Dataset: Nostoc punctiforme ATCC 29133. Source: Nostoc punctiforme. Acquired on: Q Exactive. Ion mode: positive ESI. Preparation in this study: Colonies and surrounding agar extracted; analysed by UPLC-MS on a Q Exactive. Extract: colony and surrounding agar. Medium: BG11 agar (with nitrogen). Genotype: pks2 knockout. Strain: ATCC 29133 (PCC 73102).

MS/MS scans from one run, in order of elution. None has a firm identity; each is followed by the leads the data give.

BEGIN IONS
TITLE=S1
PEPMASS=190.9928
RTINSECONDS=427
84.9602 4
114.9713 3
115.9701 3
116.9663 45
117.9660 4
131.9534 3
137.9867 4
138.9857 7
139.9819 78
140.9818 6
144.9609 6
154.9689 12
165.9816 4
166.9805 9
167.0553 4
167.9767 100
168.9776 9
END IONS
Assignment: Likely inorganic or metal-containing ion.

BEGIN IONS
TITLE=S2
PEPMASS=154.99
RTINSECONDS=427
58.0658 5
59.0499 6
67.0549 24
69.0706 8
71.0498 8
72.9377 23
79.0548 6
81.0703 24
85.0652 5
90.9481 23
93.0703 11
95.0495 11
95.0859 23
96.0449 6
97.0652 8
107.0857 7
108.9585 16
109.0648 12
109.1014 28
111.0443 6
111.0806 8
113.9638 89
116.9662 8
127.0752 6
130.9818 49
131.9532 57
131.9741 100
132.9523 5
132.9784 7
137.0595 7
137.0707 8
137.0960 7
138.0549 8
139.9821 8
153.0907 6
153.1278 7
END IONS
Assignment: Reads as iron adduct ion (FeC4H7N2O+).

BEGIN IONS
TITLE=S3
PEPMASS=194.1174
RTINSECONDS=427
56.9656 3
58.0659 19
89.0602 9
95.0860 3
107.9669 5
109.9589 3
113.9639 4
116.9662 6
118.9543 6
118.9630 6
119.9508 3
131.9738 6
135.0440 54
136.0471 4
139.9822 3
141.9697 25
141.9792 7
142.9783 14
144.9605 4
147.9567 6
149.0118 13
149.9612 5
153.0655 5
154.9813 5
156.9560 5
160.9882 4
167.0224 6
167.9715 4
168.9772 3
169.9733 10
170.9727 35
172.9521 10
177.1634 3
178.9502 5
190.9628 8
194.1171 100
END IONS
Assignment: Low-mass fragments fit 95.0860 C7H11+, 89.0602 C4H9O2+. Often a marker: 89.0602 (polyethylene glycol unit); isomers are possible.
